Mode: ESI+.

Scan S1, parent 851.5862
324.2654 25
385.3416 14
496.3855 4
566.3297 18
607.5651 100 C39H75O4+
806.5625 23
833.6603 7
-> Tentative composition C45H87O12S+. RT = 41.6 min

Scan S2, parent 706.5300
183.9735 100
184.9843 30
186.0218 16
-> Composition C38H77NO8P+; not identified further. A better scan would help confirm this. Much of the strong signal is not assigned to this ion. RT = 42.7 min

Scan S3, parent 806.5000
241.0796 8 C8H14N2NaO5+
370.1560 56
588.3433 100
589.3418 11
-> Likely formula C48H69N3O6 ([M+Na]+, ion C48H69N3NaO6+). Likely class: Benzene and substituted derivatives. A better scan would help confirm this. RT = 36.7 min.
Structure candidates for C48H69N3O6 [M+Na]+, most likely first: 0.30 Irganox 3114, CC(C)(C)c1cc(Cn2c(=O)n(Cc3cc(C(C)(C)C)c(O)c(C(C)(C)C)c3)c(=O)n(Cc3cc(C(C)(C)C)c(O)c(C(C)(C)C)c3)c2=O)cc(C(C)(C)C)c1O | 0.70 none of these

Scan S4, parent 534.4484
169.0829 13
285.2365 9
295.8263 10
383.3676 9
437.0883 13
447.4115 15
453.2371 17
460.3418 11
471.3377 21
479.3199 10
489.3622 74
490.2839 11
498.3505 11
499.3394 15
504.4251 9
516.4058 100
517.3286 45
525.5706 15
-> Tentative composition C33H60NO4+. Much of the strong signal is not assigned to this ion. RT = 40.4 min

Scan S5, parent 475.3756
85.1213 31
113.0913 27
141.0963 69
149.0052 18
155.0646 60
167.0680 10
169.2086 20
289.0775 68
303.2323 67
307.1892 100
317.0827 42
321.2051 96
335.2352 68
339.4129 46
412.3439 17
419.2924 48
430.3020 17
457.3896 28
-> Tentative composition C30H51O4+. Much of the strong signal is not assigned to this ion. RT = 44.1 min

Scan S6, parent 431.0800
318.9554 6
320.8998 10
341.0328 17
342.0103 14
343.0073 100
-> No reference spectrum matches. Ranked ion formulas (unconfirmed): C14H21N2NaO10P+ 0.16. RT = 32.3 min

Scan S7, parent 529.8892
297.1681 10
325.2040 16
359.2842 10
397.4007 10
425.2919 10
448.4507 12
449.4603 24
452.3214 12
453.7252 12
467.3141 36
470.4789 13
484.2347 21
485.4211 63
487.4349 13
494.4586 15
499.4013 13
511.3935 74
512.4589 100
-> Likely inorganic or metal-containing ion. A better scan would help confirm this. RT = 35.8 min

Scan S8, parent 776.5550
184.0652 19
364.3049 7
385.3236 5
387.3476 36 C26H45NO+•
388.3162 5
390.3355 100 C25H44NO2+
392.3325 12
416.3319 9
635.6334 8
758.6500 27
-> Composition C45H79NO7P+; not identified further. A better scan would help confirm this. RT = 54.6 min

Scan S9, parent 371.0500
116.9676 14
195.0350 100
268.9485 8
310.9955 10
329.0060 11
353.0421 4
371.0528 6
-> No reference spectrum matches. Ranked ion formulas (unconfirmed): C15H16FN2O4S2+ 0.36. RT = 40.6 min

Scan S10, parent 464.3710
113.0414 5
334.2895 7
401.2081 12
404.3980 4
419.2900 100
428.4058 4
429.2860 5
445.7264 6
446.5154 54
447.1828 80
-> Tentative composition C28H50NO4+. Much of the strong signal is not assigned to this ion. RT = 28.9 min

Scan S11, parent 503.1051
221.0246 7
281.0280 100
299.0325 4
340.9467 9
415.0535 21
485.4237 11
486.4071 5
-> Likely siloxane background ion. A better scan would help confirm this. RT = 30.2 min

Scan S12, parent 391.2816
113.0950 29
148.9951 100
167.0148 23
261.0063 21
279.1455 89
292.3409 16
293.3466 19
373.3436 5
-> Tentative composition C24H39O4+. Much of the strong signal is not assigned to this ion. RT = 53.4 min

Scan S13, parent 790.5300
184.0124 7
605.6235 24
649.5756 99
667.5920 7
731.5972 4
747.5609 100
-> Tentative composition C43H78NNaO8P+. A better scan would help confirm this. RT = 54.5 min

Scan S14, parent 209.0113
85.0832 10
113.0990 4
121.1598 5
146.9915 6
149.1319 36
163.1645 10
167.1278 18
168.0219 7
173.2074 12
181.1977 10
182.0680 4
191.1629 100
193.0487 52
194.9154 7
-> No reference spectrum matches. Formula: undetermined. RT = 29.9 min

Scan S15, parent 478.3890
95.0850 19 C7H11+
97.0644 21 C6H9O+
100.1117 34
109.1013 15 C8H13+
122.9855 13
127.1120 13 C8H15O+
149.0225 100 C8H5O3+
154.1581 74 C10H20N+
156.1726 23
172.1692 60 C10H22NO+
322.9116 21
344.0375 14
360.8366 26
419.8488 48
460.3405 48
478.3833 23 precursor
-> Tentative composition C29H52NO4+. A better scan would help confirm this. RT = 38.1 min

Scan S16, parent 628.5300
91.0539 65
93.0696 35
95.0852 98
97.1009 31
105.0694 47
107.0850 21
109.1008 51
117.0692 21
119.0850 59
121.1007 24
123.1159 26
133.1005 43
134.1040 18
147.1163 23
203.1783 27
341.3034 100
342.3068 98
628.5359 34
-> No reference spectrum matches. Formula: undetermined. Fragments with one fitting formula: 147.1163 C11H15+, 133.1005 C10H13+, 123.1159 C9H15+, 121.1007 C9H13+, 119.0850 C9H11+, 117.0692 C9H9+, 109.1008 C8H13+, 107.0850 C8H11+, 105.0694 C8H9+, 97.1009 C7H13+, 95.0852 C7H11+, 93.0696 C7H9+, 91.0539 C7H7+. Often a marker: 91.0539 (benzyl or tropylium); isomers are possible. RT = 46.5 min

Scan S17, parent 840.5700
184.0722 6 C5H15NO4P+
198.9732 32
313.2721 9 C19H37O3+
385.2718 5 C25H37O3+
623.5001 100
655.5609 12 C43H75O4+ (loss of C3H8NO6P)
-> Tentative composition C46H83NO10P+. RT = 37.4 min

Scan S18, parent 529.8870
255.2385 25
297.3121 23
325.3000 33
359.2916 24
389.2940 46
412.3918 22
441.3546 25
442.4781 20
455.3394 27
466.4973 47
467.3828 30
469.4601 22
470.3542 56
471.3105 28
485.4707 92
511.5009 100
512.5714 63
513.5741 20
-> Likely inorganic or metal-containing ion. A better scan would help confirm this. RT = 41.5 min

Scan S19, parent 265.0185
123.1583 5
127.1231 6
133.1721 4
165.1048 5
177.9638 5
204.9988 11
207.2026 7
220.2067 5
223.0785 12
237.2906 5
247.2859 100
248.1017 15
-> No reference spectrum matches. Formula: undetermined. Losses from the precursor: C2H4O2 to 204.9988. RT = 52.0 min

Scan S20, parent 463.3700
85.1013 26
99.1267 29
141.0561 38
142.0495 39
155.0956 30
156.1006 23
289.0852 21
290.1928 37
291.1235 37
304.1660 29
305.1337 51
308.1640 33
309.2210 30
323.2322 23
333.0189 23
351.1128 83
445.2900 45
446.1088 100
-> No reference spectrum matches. Formula: undetermined. Fragments with one fitting formula: 142.0495 C6H8NO3+, 85.1013 C6H13+. RT = 41.2 min

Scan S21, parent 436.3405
98.9836 28
100.1117 100
149.0226 20 C8H5O3+
167.0007 5
210.9472 6
-> Tentative composition C26H46NO4+. Another ion of the same compound would help confirm this. RT = 41.8 min

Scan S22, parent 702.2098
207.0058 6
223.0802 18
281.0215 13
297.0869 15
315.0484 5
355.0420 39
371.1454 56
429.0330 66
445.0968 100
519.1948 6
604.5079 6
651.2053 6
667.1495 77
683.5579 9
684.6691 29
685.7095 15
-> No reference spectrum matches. Ranked ion formulas (unconfirmed): C32H36N3O15+ 0.12. RT = 31.8 min

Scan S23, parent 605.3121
95.0853 2 C7H11+
97.1010 1 C7H13+
109.1007 1 C8H13+
161.0954 1 C11H13O+
225.0665 10 C11H14O3P+
269.1290 10 C14H22O3P+
279.1133 5 C15H20O3P+
281.1290 2 C15H22O3P+
335.1753 5 C19H28O3P+
337.1912 5 C19H30O3P+
399.1469 22 C19H29O5P2+
605.3130 100 precursor
-> Likely formula C33H50O6P2 ([M+H]+, ion C33H51O6P2+). Likely class: Benzene and substituted derivatives. RT = 30.2 min.
Structure candidates for C33H50O6P2 [M+H]+, most likely first: 0.30 Bis (2,4-di-tert-butylphenyl) pentaerythritol diphosphite, CC(C)(C)c1ccc(OP2OCC3(CO2)COP(Oc2ccc(C(C)(C)C)cc2C(C)(C)C)OC3)c(C(C)(C)C)c1 | 0.04 CC(C)Cc1ccc(OP2OCC3(CO2)COP(Oc2ccc(C(C)(C)C)cc2C(C)(C)C)OC3)c(C(C)(C)C)c1 | 0.66 none of these

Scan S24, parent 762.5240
183.9759 20
505.2131 5
577.5284 100 C34H74O4P+ (loss of C6H3NO6)
621.5513 18
727.1912 10
744.5862 13
-> Tentative composition C40H77NO10P+. RT = 33.7 min

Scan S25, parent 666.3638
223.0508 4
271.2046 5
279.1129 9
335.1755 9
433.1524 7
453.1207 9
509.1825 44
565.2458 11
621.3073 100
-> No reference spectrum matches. Ranked ion formulas (unconfirmed): C29H57NNaO14+ 0.16. Losses from the precursor: C2H7N to 621.3073. RT = 40.3 min

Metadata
Source: Mus musculus
Mass spectrometer: LTQ Orbitrap Velos
Material: lung
Method: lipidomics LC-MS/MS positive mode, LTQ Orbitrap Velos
Time: 1 days
Title: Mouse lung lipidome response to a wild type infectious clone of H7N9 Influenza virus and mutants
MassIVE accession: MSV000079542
